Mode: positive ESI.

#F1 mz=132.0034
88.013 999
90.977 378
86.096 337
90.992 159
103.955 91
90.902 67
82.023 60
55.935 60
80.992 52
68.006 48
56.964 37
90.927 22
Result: Likely inorganic or metal-containing ion. This scan alone may not settle the call. (p = 0.78). tR 8.4 min.

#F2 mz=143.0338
68.025 999
51.021 964
60.986 839
55.018 525 C3H3O+ (C3H4O3 lost)
43.983 458
113.023 423 C5H5O3+ (CH2O lost)
55.054 395 C4H7+ (C2O4 lost)
52.030 370
59.012 358 C2H3O2+ (C4H4O2 lost)
41.037 289
62.982 248
71.951 173
124.869 85
101.038 75
Result: C6H7O4+; most likely C6H6O4 as [M+H]+. No structure assigned. (p = 0.82). tR 8.4 min.

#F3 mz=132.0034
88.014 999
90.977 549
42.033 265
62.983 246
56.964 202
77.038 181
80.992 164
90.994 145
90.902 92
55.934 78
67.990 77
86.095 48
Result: Likely inorganic or metal-containing ion. This scan alone may not settle the call. (p = 0.78). tR 8.4 min.

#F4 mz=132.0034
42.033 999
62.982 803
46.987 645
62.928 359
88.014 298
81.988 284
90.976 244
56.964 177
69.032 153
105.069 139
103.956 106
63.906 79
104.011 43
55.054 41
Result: Likely inorganic or metal-containing ion. (p = 0.80). tR 8.4 min.

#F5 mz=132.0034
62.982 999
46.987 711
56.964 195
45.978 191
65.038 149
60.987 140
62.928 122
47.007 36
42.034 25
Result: Likely inorganic or metal-containing ion. (p = 0.80). tR 8.4 min.

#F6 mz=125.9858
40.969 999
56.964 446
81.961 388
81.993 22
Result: Likely inorganic or metal-containing ion. (p = 0.65). tR 8.4 min.

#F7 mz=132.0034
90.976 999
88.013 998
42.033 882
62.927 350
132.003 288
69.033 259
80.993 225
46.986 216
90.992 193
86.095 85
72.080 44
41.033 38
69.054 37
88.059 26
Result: Likely inorganic or metal-containing ion. This scan alone may not settle the call. (p = 0.78). tR 8.4 min.

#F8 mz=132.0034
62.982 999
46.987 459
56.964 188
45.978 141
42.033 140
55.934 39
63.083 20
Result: Likely inorganic or metal-containing ion. (p = 0.80). tR 8.5 min.

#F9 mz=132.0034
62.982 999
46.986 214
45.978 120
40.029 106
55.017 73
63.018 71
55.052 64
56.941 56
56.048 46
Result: Likely inorganic or metal-containing ion. (p = 0.80). tR 8.5 min.

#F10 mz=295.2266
277.217 999
99.080 663 C6H11O+ (C12H20O2 lost)
151.111 582 C10H15O+ (C8H16O2 lost)
105.070 514 C8H9+ (C10H22O3 lost)
83.086 369 C6H11+
67.054 320 C5H7+
259.205 277 C18H27O+ (2 H2O lost)
95.084 228 C7H11+
141.092 227
121.101 209 C9H13+ (C9H18O3 lost)
93.069 196 C7H9+
157.086 190 C8H13O3+ (C10H18 lost)
149.130 188
57.033 180 C3H5O+
Result: C18H31O3+; most likely C18H30O3 as [M+H]+. No structure assigned. (p = 0.85). tR 8.5 min.

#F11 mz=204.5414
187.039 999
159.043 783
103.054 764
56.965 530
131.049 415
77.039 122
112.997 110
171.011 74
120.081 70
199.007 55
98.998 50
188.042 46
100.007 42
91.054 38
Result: Unassigned. tR 8.5 min.

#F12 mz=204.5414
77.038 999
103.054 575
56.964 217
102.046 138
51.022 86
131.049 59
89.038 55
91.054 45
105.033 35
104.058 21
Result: Unassigned. tR 8.5 min.

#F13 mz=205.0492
205.049 999 C11H9O4+ (precursor)
187.038 599 C11H7O3+ (H2O lost)
122.002 390
159.043 154 C10H7O2+ (CH2O2 lost)
103.053 75 C8H7+ (C3H2O4 lost)
182.030 53
98.999 35
112.997 30
131.049 30 C9H7O+ (C2H2O3 lost)
200.008 18
56.964 17
155.017 15
105.069 13
187.109 13
Result: C11H9O4+; most likely C11H8O4 as [M+H]+. No structure assigned. This scan alone may not settle the call. (p = 0.87). tR 8.5 min.

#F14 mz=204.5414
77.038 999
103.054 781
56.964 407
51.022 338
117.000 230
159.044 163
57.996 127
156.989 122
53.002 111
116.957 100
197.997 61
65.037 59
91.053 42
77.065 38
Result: Not annotated. tR 8.6 min.

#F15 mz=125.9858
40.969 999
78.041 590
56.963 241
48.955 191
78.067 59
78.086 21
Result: Likely inorganic or metal-containing ion. (p = 0.65). tR 8.7 min.

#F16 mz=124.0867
42.033 999 C2H4N+ (C4H6N2 lost)
66.032 121
80.048 119
83.060 78 C4H7N2+ (C2H3N lost)
41.025 51
Result: C6H10N3+; most likely C6H9N3 as [M+H]+. No structure assigned. (p = 0.82). tR 8.7 min.
Structure candidates for C6H9N3 [M+H]+, most likely first: 2,4,6-trimethyl-1,3,5-triazine, Cc1nc(C)nc(C)n1: 0.18; not listed: 0.82

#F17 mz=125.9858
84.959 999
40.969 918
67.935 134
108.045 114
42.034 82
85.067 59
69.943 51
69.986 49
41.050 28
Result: Likely inorganic or metal-containing ion. (p = 0.80). tR 8.7 min.

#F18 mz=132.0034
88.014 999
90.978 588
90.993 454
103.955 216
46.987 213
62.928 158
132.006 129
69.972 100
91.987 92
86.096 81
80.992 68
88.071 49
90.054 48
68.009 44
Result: Likely inorganic or metal-containing ion. This scan alone may not settle the call. (p = 0.78). tR 8.7 min.

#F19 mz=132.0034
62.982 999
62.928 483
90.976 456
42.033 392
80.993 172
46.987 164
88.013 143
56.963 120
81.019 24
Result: Likely inorganic or metal-containing ion. (p = 0.80). tR 8.7 min.

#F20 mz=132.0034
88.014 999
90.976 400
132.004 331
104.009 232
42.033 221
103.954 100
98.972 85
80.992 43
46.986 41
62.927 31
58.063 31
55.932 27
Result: Likely inorganic or metal-containing ion. This scan alone may not settle the call. (p = 0.78). tR 8.8 min.

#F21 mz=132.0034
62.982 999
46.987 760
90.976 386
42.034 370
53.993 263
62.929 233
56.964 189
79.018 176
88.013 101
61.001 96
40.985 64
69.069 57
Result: Likely inorganic or metal-containing ion. (p = 0.80). tR 8.8 min.

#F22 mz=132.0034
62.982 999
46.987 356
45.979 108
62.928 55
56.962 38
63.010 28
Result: Likely inorganic or metal-containing ion. (p = 0.80). tR 8.8 min.

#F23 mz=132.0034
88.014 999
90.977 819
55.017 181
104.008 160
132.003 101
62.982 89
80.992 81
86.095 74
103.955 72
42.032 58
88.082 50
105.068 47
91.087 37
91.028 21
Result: Likely inorganic or metal-containing ion. This scan alone may not settle the call. (p = 0.78). tR 8.8 min.

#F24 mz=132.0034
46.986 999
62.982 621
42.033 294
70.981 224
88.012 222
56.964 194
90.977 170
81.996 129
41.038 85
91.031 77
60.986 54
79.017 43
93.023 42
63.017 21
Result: Likely inorganic or metal-containing ion. (p = 0.80). tR 8.8 min.

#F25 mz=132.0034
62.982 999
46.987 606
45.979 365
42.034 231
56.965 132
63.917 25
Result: Likely inorganic or metal-containing ion. (p = 0.80). tR 8.8 min.

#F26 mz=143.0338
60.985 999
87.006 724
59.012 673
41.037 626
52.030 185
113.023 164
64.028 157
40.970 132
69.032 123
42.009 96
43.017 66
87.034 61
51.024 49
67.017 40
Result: Tentative composition C6H7O4+. tR 8.8 min.

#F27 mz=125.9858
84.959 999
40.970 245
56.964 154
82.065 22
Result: Likely inorganic or metal-containing ion. (p = 0.80). tR 8.8 min.

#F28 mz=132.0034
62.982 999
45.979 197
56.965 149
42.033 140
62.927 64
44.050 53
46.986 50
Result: Likely inorganic or metal-containing ion. (p = 0.80). tR 8.9 min.

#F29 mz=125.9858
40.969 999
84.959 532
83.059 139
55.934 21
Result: Likely inorganic or metal-containing ion. (p = 0.80). tR 8.9 min.

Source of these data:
Organism or sample type: Aspergillus section Flavi
Mass spectrometer: Agilent Quadrupole Time-of-Flight LC/MS
Time: 7 days
Material: agar culture plugs
Medium: Czapek yeast agar (CYA)
Extract: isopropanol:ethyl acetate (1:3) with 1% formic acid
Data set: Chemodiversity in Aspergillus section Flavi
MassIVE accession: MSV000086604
